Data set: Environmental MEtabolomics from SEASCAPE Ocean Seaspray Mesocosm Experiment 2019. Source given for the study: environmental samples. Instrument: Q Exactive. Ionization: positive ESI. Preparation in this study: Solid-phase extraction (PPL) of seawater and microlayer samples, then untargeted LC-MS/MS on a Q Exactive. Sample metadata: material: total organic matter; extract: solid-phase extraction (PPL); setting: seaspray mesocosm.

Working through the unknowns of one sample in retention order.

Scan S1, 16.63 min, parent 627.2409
566.278 3
542.188 5
541.186 20
512.162 25
511.174 100
511.098 10
425.095 8
375.147 8
305.104 5
282.956 3
277.070 7 C14H13O6+
149.097 3
149.024 5 C8H5O3+
136.883 3
Which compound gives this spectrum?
Ion C31H40NaO12+, likely [M+Na]+ of C31H40O12; structure open. This scan alone may not settle the call. (p = 0.91)

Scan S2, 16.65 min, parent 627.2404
542.190 6
541.187 20
512.177 27
511.173 100
511.098 11
425.084 9 C20H18NaO9+
375.145 6
373.168 3
305.100 5 C14H18NaO6+
277.068 18 C12H14NaO6+
193.050 2
149.024 4
139.073 4
Which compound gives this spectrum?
Ion C31H40NaO12+, likely [M+Na]+ of C31H40O12; structure open. This scan alone may not settle the call. (p = 0.91)

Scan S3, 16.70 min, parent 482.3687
365.404 2
157.122 81 C9H17O2+
117.091 17 C6H13O2+
115.075 69 C6H11O2+
101.096 3
99.080 38 C6H11O+
97.065 12 C6H9O+
81.070 19 C6H9+
75.044 4 C3H7O2+
59.049 39 C3H7O+
57.033 100 C3H5O+
Identity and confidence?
Ion C24H52NO8+, likely [M+NH4]+ of C24H48O8; structure open. Class: Organooxygen compounds. (p = 0.89).
Candidates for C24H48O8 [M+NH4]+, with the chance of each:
C=CCOCC(C)OCC(C)OCC(C)OCC(C)OCC(C)OCC(C)OCC(C)O (in silico): 22%
something else: 78%

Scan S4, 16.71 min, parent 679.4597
193.048 100
149.023 83 C8H5O3+
Best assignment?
Likely PPG (11), CC(O)COC(C)COC(C)COC(C)COC(C)COC(C)COC(C)COC(C)COC(C)COC(C)COC(C)CO (C33H68O12, [M+Na]+). Class: Organooxygen compounds. This ion alone may not settle the call. (p = 0.88)

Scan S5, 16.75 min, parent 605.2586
533.347 4
471.173 4
433.264 2
427.141 9
401.126 3
385.131 3
385.095 13
359.077 6
351.181 7 C19H27O6+
341.065 25 C18H13O7+
323.150 8 C17H23O6+
293.137 3
279.123 3
275.127 5
261.111 9 C15H17O4+
255.086 14 C12H15O6+
255.048 7
253.106 4
235.097 3
217.086 31 C13H13O3+
207.065 7 C11H11O4+
199.074 7 C13H11O2+
193.049 39 C10H9O4+
189.054 21 C11H9O3+
171.043 3
149.023 100 C8H5O3+
143.049 2
69.070 7 C5H9+
What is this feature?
Ion C31H41O12+, likely [M+H]+ of C31H40O12; structure open. (p = 0.88)

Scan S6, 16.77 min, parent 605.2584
489.187 2
471.176 4
441.164 3
427.138 10 C23H23O8+
401.130 2
385.132 3
385.091 13 C20H17O8+
383.112 3
359.076 5 C18H15O8+
351.179 4 C19H27O6+
341.065 24 C18H13O7+
323.149 7 C17H23O6+
293.138 4
275.128 5 C16H19O4+
261.111 6 C15H17O4+
255.086 14 C12H15O6+
255.049 4 C11H11O7+
253.106 5 C13H17O5+
235.096 4
233.081 2
217.086 31 C13H13O3+
207.065 9 C11H11O4+
199.075 5 C13H11O2+
193.049 42 C10H9O4+
189.055 20 C11H9O3+
171.045 3
149.023 100 C8H5O3+
69.070 7 C5H9+
Identity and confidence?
Ion C31H41O12+, likely [M+H]+ of C31H40O12; structure open. (p = 0.88)

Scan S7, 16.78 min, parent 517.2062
441.154 7 C24H25O8+
401.123 12 C21H21O8+
383.113 11 C21H19O7+
293.138 11 C16H21O5+
253.107 10 C13H17O5+
235.096 10 C13H15O4+
217.086 11 C13H13O3+
207.065 14 C11H11O4+
189.055 18 C11H9O3+
167.034 3
149.023 100 C8H5O3+
69.070 6 C5H9+
Annotation?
Ion C27H33O10+, likely [M+H]+ of C27H32O10; structure open. (p = 0.73)

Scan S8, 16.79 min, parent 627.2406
600.042 4
586.183 4
569.218 5
541.181 13
511.156 22
427.146 7
407.172 4
403.176 10
376.149 10 C18H25NaO7+•
375.141 100 C18H24NaO7+
373.166 18
351.181 10
345.134 5 C19H21O6+
323.150 15 C17H23O6+
305.101 12 C16H17O6+
278.076 4
277.068 99 C12H14NaO6+
255.087 7 C12H15O6+
217.086 8 C13H13O3+
207.065 5 C11H11O4+
201.128 4
195.101 10 C11H15O3+
193.049 19 C10H9O4+
178.896 4
177.091 7 C11H13O2+
149.023 29 C8H5O3+
145.102 4 C11H13+
142.964 5
Identity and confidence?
Ion C31H40NaO12+, likely [M+Na]+ of C31H40O12; structure open. (p = 0.84)

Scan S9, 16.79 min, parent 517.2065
441.154 7 C24H25O8+
401.123 11 C21H21O8+
383.112 11 C21H19O7+
293.138 6 C16H21O5+
275.130 3
253.106 6 C13H17O5+
235.096 11 C13H15O4+
217.086 11 C13H13O3+
207.065 12 C11H11O4+
189.055 17 C11H9O3+
167.034 2
149.023 100 C8H5O3+
69.070 6 C5H9+
What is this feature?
Ion C27H33O10+, likely [M+H]+ of C27H32O10; structure open. (p = 0.73)

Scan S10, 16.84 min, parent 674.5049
603.692 6
585.475 4
575.502 4
353.124 8
207.065 4 C11H11O4+
175.133 5 C9H19O3+
172.817 5
149.023 4 C8H5O3+
145.086 29 C7H13O3+
117.091 42 C6H13O2+
117.055 9 C5H9O3+
115.075 11 C6H11O2+
99.081 5 C6H11O+
87.044 10 C4H7O2+
73.065 35 C4H9O+
59.049 100 C3H7O+
57.033 8 C3H5O+
What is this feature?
Likely PPG (11), CC(O)COC(C)COC(C)COC(C)COC(C)COC(C)COC(C)COC(C)COC(C)COC(C)COC(C)CO (C33H68O12, [M+NH4]+). Class: Organooxygen compounds. (p = 0.79).
Candidates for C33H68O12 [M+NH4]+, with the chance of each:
PPG (11), CC(O)COC(C)COC(C)COC(C)COC(C)COC(C)COC(C)COC(C)COC(C)COC(C)COC(C)CO: 79%
something else: 21%

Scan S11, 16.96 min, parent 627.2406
539.190 2
513.178 4
512.176 28
512.099 2
511.173 100
511.098 10
511.064 6
373.163 3
351.180 6 C19H27O6+
345.132 3
323.149 9 C17H23O6+
305.100 3
277.068 3
257.078 3
255.086 3
217.086 4
193.050 4 C10H9O4+
149.023 4 C8H5O3+
What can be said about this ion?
Ion C31H40NaO12+, likely [M+Na]+ of C31H40O12; structure open. Class: Benzene and substituted derivatives. (p = 0.78)

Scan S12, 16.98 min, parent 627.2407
539.189 3
512.161 28
511.157 100 C25H28NaO10+
511.096 7
511.064 6
373.162 3
351.181 6 C19H27O6+
345.131 3
323.149 9 C17H23O6+
305.100 4
277.067 2
257.079 2
255.086 4
217.086 4
193.050 4 C10H9O4+
149.023 7 C8H5O3+
What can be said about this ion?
Ion C31H40NaO12+, likely [M+Na]+ of C31H40O12; structure open. Class: Benzene and substituted derivatives. (p = 0.77)

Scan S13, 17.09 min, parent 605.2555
519.196 9
489.173 82 C23H30NaO10+
435.351 5
415.145 9
403.173 41 C20H28NaO7+
373.162 18 C19H26NaO6+
353.156 13 C16H26NaO7+
341.067 18
323.151 8
305.099 20 C14H18NaO6+
261.112 10 C15H17O4+
255.085 38
217.086 42 C13H13O3+
209.041 8
207.064 11 C9H12NaO4+
199.074 10 C11H12NaO2+
193.049 53 C10H9O4+
163.039 18 C9H7O3+
149.023 100 C8H5O3+
143.033 9
135.080 8 C9H11O+
117.054 16 C5H9O3+
104.107 5
69.069 14 C5H9+
58.003 5
What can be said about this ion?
Ion C29H42NaO12+, likely [M+Na]+ of C29H42O12; structure open. (p = 0.84)

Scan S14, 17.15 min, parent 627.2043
598.088 6
530.447 7
511.168 10
489.273 9
403.177 9
364.679 6
351.145 7
341.069 13 C9H18NaO12+
337.864 6
330.786 6
323.152 10
305.101 7
305.064 12
253.108 6 C13H17O5+
233.080 7 C13H13O4+
217.085 22 C13H13O3+
207.141 6
207.065 6 C11H11O4+
193.779 7
193.050 43 C10H9O4+
189.055 25 C11H9O3+
149.095 7 C10H13O+
149.023 100 C8H5O3+
143.821 6
135.080 9 C9H11O+
69.070 7 C5H9+
67.087 7
Annotation?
Ion C30H36NaO13+, likely [M+Na]+ of C30H36O13; structure open. Class: Carboxylic acids and derivatives. This scan alone may not settle the call. (p = 0.89)

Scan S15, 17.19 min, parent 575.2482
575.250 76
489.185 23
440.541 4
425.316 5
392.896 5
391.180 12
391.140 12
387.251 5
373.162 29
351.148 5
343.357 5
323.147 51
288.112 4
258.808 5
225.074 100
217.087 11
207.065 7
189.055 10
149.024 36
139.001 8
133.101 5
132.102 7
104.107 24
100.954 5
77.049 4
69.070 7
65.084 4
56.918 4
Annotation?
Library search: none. Formula: undetermined. Low-mass fragments fit 132.102 C6H14NO2+, 104.107 C5H14NO+, 69.070 C5H9+. Commonly read as 104.107 (choline), though other structures fit.
